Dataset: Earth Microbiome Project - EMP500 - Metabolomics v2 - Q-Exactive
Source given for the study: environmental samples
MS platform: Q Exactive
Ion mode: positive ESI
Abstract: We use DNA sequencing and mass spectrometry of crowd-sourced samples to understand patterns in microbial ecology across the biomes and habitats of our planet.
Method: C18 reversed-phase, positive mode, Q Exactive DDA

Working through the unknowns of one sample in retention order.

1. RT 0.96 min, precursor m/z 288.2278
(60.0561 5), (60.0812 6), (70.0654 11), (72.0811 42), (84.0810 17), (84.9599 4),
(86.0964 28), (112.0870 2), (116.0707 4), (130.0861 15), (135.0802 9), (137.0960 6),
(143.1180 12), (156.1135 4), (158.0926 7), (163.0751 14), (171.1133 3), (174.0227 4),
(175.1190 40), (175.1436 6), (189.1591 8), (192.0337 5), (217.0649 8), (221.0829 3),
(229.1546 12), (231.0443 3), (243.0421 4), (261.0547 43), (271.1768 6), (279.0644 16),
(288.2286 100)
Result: Neutral losses: C3H9N to 229.1546. Low-mass fragments fit 171.1133 C8H15N2O2+, 158.0926 C6H12N3O2+, 156.1135 C7H14N3O+, 143.1180 C7H15N2O+, 137.0960 C9H13O+, 130.0861 C6H12NO2+, 116.0707 C5H10NO2+, 112.0870 C5H10N3+, 86.0964 C5H12N+, 84.0810 C5H10N+, 72.0811 C4H10N+, 70.0654 C4H8N+, 60.0812 C3H10N+. Formula: undetermined. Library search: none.

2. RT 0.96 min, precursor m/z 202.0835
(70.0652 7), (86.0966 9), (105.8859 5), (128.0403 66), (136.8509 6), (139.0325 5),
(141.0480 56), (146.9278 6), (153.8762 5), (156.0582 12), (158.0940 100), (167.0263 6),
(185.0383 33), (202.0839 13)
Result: Composition C10H13NNaO2+; not identified further. Another ion of the same compound would help confirm this.

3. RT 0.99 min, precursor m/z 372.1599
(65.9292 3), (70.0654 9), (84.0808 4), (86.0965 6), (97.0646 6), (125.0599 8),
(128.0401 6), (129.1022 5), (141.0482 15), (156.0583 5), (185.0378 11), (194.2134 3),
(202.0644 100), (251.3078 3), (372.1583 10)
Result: Low-mass fragments fit 129.1022 C6H13N2O+, 125.0599 C7H9O2+, 97.0646 C6H9O+, 86.0965 C5H12N+, 70.0654 C4H8N+. Formula: undetermined. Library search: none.

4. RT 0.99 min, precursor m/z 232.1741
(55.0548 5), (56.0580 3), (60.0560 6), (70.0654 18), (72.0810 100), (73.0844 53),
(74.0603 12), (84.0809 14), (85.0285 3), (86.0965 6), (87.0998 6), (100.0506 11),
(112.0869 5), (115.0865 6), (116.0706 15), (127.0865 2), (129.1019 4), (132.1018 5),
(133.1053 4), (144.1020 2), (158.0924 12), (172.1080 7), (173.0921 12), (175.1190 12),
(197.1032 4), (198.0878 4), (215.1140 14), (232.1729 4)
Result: Likely formula C11H22N2O3 ([M+H]+, ion C11H23N2O3+). Class: Carboxylic acids and derivatives. The selected precursor is its M+1 isotope peak. Confidence 0.89.

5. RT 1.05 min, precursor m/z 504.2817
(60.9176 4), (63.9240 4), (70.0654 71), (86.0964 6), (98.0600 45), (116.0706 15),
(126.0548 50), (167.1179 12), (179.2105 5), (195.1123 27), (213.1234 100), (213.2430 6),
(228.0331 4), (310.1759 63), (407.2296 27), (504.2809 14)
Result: Tentatively O=C(O)C1CCCN1C(=O)C1CCCN1C(=O)C1CCCN1C(=O)C1CCCN1C(=O)C1CCCN1 or a related isomer (C25H37N5O6, [M+H]+). Confidence 0.58.
Peaks:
  504.2809: precursor
  407.2296: C20H31N4O5+ loss of C5H7NO
  310.1759: C15H24N3O4+
  213.1234: C10H17N2O3+
  195.1123: C10H15N2O2+
  167.1179: C9H15N2O+
  126.0548: C6H8NO2+
  116.0706: C5H10NO2+
  98.0600: C5H8NO+
  86.0964: C5H12N+
  70.0654: C4H8N+
Ranked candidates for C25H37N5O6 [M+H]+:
  O=C(O)C1CCCN1C(=O)C1CCCN1C(=O)C1CCCN1C(=O)C1CCCN1C(=O)C1CCCN1, p=0.58
  something else, p=0.42

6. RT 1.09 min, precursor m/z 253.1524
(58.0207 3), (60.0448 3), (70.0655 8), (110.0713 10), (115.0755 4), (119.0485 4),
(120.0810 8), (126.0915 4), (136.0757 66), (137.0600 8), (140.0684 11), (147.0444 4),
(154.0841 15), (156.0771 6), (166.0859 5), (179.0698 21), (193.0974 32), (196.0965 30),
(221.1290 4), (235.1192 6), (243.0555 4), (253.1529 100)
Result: Likely formula C11H22N2O3 ([M+Na]+, ion C11H22N2NaO3+). Class: Carboxylic acids and derivatives. This scan alone may not settle the call. Confidence 0.76.
Peaks:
  253.1529: precursor
  166.0859: C9H12NO2+ loss of C2H10NNaO
  154.0841: C6H13NNaO2+ loss of C5H9NO
  140.0684: C5H11NNaO2+
  137.0600: C8H9O2+
  136.0757: C8H10NO+
  126.0915: C7H12NO+
  120.0810: C8H10N+
  119.0485: C8H7O+
  115.0755: C6H11O2+
  70.0655: C4H8N+
  60.0448: C2H6NO+

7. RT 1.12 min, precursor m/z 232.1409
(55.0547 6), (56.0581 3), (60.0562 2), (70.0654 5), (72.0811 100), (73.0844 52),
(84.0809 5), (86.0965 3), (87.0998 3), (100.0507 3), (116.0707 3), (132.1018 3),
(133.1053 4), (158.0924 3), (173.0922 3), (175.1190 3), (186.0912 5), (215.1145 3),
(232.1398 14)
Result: Ion formula probably C8H18N5O3+. The call may need more than this one scan. Confidence 0.55.
Peaks:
  232.1398: precursor
  84.0809: C5H10N+
  72.0811: C4H10N+
  70.0654: C4H8N+
  55.0547: C4H7+
Ranked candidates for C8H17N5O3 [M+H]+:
  Gly-Arg, N=C(N)NCCCC(NC(=O)CN)C(=O)O, p=0.15
  something else, p=0.85

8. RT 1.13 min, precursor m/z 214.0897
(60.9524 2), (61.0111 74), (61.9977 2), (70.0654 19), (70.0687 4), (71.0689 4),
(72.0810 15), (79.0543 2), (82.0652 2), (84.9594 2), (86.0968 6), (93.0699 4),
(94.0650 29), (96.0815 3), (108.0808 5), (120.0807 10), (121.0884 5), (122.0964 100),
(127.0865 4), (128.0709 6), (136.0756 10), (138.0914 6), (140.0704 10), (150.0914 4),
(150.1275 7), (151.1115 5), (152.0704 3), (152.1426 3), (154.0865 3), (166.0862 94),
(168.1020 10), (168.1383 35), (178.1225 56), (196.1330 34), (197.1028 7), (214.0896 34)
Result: Likely formula C10H15NO2S ([M+H]+, ion C10H16NO2S+). Confidence 0.75.
Peaks:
  214.0896: precursor
  168.1020: C9H14NO2+ loss of CH2S
  166.0862: C9H12NO2+ loss of CH4S
  151.1115: C10H15O+ loss of HNOS
  150.1275: C10H16N+ loss of O2S
  150.0914: C9H12NO+ loss of CH4OS
  140.0704: C7H10NO2+ loss of C3H6S
  138.0914: C8H12NO+ loss of C2H4OS
  136.0756: C8H10NO+ loss of C2H6OS
  128.0709: C6H10NO2+ loss of C4H6S
  122.0964: C8H12N+ loss of C2H4O2S
  120.0807: C8H10N+ loss of C2H6O2S
  108.0808: C7H10N+
  94.0650: C6H8N+
  86.0968: C5H12N+
  72.0810: C4H10N+
  70.0654: C4H8N+
  61.0111: C2H5S+
Ranked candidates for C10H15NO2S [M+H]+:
  C=C(SC)C1CCN2C(=O)OC(C)C12, p=0.11
  3-(1-methyl-2H-pyridin-5-yl)-3-methylsulfanylpropanoic acid, CSC(CC(=O)O)C1=CN(C)CC=C1, p=0.06
  CSCCCn1ccc(C)c1C(=O)O, p=0.04
  something else, p=0.79
